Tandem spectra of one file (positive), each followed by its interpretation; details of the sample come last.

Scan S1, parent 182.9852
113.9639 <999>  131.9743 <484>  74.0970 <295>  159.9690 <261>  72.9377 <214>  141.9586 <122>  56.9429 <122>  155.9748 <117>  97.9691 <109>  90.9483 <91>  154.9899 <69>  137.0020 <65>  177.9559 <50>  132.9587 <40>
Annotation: Reads as inorganic or metal-containing ion. Confidence 0.80. It comes off at 9.9 min.

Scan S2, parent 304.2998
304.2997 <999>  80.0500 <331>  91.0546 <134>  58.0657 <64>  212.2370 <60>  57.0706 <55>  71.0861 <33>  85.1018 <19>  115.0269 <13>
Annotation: Likely Benzododecinium, CCCCCCCCCCCC[N+](C)(C)Cc1ccccc1 or a close isomer (C21H38N, [M]+). Confidence 0.71. It comes off at 10.4 min.
Structure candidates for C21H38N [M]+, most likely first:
Benzododecinium, CCCCCCCCCCCC[N+](C)(C)Cc1ccccc1 0.71
Cetylpyridinium, CCCCCCCCCCCCCCCC[n+]1ccccc1 0.06
something else 0.23

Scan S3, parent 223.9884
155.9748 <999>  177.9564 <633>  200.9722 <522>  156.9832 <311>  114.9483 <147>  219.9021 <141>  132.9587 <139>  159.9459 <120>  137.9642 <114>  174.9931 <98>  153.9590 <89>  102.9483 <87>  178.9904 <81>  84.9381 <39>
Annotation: Reads as inorganic or metal-containing ion. Confidence 0.80. It comes off at 10.3 min.

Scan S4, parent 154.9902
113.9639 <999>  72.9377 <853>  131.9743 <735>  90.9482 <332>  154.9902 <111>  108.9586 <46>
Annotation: Reads as inorganic or metal-containing ion. Confidence 0.80. It comes off at 10.3 min.

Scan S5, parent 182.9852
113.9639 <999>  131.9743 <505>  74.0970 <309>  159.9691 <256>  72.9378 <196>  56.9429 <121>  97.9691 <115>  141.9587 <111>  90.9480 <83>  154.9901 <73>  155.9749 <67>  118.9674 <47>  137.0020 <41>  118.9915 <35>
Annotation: Reads as inorganic or metal-containing ion. Confidence 0.80. It comes off at 10.1 min.

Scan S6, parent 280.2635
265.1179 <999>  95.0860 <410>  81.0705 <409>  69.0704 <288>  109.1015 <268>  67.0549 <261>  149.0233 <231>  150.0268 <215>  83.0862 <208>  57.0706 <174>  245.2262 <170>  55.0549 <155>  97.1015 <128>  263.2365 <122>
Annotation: Precursor loses NH3 to 263.2365, H2O + NH3 to 245.2262. The ion is C18H34NO+. Confidence 1.00. It comes off at 10.3 min.

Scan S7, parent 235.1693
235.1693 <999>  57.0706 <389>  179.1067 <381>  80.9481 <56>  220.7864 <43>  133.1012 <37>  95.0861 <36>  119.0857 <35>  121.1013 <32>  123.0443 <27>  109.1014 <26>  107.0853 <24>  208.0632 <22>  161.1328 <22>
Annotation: Precursor loses C4H8 to 179.1067. Likely 3,5-Ditert-butyl-4-hydroxybenzaldehyde, CC(C)(C)c1cc(C=O)cc(C(C)(C)C)c1O (C15H22O2, [M+H]+). Confidence 0.85. It comes off at 10.1 min.
Structure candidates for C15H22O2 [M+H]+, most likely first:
3,5-Ditert-butyl-4-hydroxybenzaldehyde, CC(C)(C)c1cc(C=O)cc(C(C)(C)C)c1O 0.85
3,5-Di-tert-butylsalicylaldehyde, CC(C)(C)c1cc(C=O)c(O)c(C(C)(C)C)c1 0.06
something else 0.09

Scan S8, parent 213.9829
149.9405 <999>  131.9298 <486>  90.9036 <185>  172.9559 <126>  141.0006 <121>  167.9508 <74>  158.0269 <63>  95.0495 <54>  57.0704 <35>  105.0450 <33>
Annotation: Reads as inorganic or metal-containing ion. Confidence 0.80. It comes off at 10.1 min.

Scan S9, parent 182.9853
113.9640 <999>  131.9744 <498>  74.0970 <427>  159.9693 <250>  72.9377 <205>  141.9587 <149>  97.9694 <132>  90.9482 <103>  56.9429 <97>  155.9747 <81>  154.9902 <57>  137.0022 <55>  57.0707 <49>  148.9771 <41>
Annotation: Reads as inorganic or metal-containing ion. Confidence 0.80. It comes off at 10.2 min.

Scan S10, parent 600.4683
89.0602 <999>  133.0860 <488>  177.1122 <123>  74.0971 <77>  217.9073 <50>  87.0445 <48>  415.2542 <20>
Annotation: Likely Polidocanol, CCCCCCCCCCCCOCCOCCOCCOCCOCCOCCOCCOCCOCCO or a close isomer (C30H62O10, [M+NH4]+). Confidence 0.88. It comes off at 10.3 min.
Structure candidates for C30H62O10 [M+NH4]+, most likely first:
Polidocanol, CCCCCCCCCCCCOCCOCCOCCOCCOCCOCCOCCOCCOCCO 0.88
something else 0.12

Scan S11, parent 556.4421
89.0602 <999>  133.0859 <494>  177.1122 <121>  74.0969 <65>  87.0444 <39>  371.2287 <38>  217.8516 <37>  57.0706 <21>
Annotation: Likely Octaethylene glycol monododecyl ether, CCCCCCCCCCCCOCCOCCOCCOCCOCCOCCOCCOCCO or a close isomer (C28H58O9, [M+NH4]+). Likely class: Organooxygen compounds. Confidence 0.71. It comes off at 10.3 min.
Structure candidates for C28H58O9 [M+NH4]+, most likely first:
Octaethylene glycol monododecyl ether, CCCCCCCCCCCCOCCOCCOCCOCCOCCOCCOCCOCCO 0.71
something else 0.29

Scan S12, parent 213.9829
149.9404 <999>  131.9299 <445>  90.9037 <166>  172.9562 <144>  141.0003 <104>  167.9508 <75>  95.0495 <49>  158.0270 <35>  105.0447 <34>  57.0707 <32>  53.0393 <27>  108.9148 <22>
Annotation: Reads as inorganic or metal-containing ion. A better scan would help confirm this. Confidence 0.78. It comes off at 10.2 min.

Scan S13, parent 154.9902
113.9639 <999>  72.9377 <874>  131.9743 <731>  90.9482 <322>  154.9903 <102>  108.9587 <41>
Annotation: Reads as inorganic or metal-containing ion. Confidence 0.80. It comes off at 10.1 min.

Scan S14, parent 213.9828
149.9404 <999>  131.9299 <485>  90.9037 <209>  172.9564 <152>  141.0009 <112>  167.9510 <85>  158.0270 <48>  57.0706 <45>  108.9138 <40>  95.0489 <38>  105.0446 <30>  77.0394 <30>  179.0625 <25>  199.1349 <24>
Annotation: Reads as inorganic or metal-containing ion. Confidence 0.80. It comes off at 10.4 min.

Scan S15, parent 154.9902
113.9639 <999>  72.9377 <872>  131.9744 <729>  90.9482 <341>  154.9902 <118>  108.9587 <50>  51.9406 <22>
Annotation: Reads as inorganic or metal-containing ion. Confidence 0.80. It comes off at 9.9 min.

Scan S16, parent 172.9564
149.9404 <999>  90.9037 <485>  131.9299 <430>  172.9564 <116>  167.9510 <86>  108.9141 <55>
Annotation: Reads as inorganic or metal-containing ion. Confidence 0.80. It comes off at 10.2 min.

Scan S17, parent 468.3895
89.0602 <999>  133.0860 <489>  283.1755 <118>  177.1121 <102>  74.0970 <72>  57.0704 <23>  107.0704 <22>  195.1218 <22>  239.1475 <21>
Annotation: C24H54NO7+; most likely C24H50O7 as [M+NH4]+. No structure assigned. Likely class: Organooxygen compounds. Confidence 0.89. It comes off at 10.4 min.
Structure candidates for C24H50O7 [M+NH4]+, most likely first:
Hexaethylene glycol monododecyl ether, CCCCCCCCCCCCOCCOCCOCCOCCOCCOCCO 0.15
CCCCCCCCCCC(C)OCCOCCOCCOCCOCCOCCO (in silico) 0.05
CCCCCCCC(CCCC)OCCOCCOCCOCCOCCOCCO 0.04
something else 0.76

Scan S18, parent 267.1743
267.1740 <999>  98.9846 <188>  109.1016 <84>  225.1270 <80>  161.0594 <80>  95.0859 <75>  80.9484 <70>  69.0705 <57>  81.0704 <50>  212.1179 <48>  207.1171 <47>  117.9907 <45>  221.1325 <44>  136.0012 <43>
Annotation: Precursor loses C3H6 to 225.1270, C2H6O to 221.1325. Ion formula probably C19H23O+. The call may need more than this one scan. Confidence 0.76. It comes off at 10.1 min.

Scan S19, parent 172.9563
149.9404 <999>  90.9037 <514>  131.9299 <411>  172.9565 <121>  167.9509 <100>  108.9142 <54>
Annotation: Reads as inorganic or metal-containing ion. Confidence 0.80. It comes off at 10.4 min.

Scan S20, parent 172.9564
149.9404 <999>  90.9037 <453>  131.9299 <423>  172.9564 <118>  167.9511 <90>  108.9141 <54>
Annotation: Reads as inorganic or metal-containing ion. Confidence 0.80. It comes off at 10.1 min.

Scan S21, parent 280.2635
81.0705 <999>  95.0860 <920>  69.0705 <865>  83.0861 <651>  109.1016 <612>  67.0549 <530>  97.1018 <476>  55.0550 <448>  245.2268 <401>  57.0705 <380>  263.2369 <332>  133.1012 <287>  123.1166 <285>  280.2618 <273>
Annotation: Precursor loses NH3 to 263.2369, H2O + NH3 to 245.2268. A weak lead: FA 18:2 amide, C18H33NO, [M+H]+. Confidence 0.66. It comes off at 10.1 min.

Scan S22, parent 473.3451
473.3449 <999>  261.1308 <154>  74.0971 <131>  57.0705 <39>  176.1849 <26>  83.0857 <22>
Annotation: Ion formula probably C24H50NaO7+. Another ion of the same compound would help confirm this. Confidence 0.72. It comes off at 10.1 min.

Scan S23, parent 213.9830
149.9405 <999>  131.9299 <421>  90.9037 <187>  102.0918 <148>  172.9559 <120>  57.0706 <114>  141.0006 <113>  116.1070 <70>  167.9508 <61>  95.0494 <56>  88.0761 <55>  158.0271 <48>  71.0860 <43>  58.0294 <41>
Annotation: Reads as inorganic or metal-containing ion. Confidence 0.80. It comes off at 9.9 min.

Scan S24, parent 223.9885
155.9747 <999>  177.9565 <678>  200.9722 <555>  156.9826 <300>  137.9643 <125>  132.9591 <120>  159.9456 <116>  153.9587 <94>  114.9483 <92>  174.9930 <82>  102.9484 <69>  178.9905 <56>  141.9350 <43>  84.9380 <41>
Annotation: Reads as inorganic or metal-containing ion. Confidence 0.80. It comes off at 9.9 min.

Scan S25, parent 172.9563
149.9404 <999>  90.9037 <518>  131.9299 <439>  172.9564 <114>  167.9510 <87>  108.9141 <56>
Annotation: Reads as inorganic or metal-containing ion. Confidence 0.80. It comes off at 10.0 min.

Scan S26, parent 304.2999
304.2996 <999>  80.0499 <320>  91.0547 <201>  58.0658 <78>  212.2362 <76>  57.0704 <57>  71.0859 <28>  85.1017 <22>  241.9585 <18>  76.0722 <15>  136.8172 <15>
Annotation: Likely Benzododecinium, CCCCCCCCCCCC[N+](C)(C)Cc1ccccc1 or a close isomer (C21H38N, [M]+). Confidence 0.70. It comes off at 10.2 min.
Structure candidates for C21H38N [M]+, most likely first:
Benzododecinium, CCCCCCCCCCCC[N+](C)(C)Cc1ccccc1 0.70
Cetylpyridinium, CCCCCCCCCCCCCCCC[n+]1ccccc1 0.06
something else 0.24

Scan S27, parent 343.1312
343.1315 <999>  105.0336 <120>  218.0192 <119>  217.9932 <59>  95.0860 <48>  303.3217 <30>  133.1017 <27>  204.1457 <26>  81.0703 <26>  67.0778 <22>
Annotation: By mass alone: 133.1017 C10H13+, 95.0860 C7H11+, 81.0703 C6H9+. Formula: undetermined. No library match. It comes off at 10.0 min.

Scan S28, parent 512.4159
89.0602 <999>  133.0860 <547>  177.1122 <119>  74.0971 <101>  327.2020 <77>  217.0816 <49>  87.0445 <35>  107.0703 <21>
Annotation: Tentatively Dodecylheptaglycol, CCCCCCCCCCCCOCCOCCOCCOCCOCCOCCOCCO or a related isomer (C26H54O8, [M+NH4]+). Confidence 0.67. It comes off at 10.4 min.
Structure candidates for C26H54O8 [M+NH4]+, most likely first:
Dodecylheptaglycol, CCCCCCCCCCCCOCCOCCOCCOCCOCCOCCOCCO 0.67
something else 0.33

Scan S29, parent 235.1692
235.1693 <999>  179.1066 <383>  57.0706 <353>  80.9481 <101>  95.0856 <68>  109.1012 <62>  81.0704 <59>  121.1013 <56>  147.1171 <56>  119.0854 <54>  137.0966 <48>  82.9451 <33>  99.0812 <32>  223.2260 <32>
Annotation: Precursor loses C4H8 to 179.1066. Likely 3,5-Ditert-butyl-4-hydroxybenzaldehyde, CC(C)(C)c1cc(C=O)cc(C(C)(C)C)c1O (C15H22O2, [M+H]+). Confidence 0.78. It comes off at 10.2 min.
Structure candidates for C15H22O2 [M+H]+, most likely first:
3,5-Ditert-butyl-4-hydroxybenzaldehyde, CC(C)(C)c1cc(C=O)cc(C(C)(C)C)c1O 0.78
3,5-Di-tert-butylsalicylaldehyde, CC(C)(C)c1cc(C=O)c(O)c(C(C)(C)C)c1 0.09
something else 0.13

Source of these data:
Source given for the study: environmental samples
MS platform: Q Exactive
Method: LC-MS/MS positive mode, Q Exactive
Setting: shipboard incubation experiment
Material: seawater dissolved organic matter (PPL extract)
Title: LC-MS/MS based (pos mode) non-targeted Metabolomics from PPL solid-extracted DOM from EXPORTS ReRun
Keywords: dom, EXPORTS, Marine Metabolomics
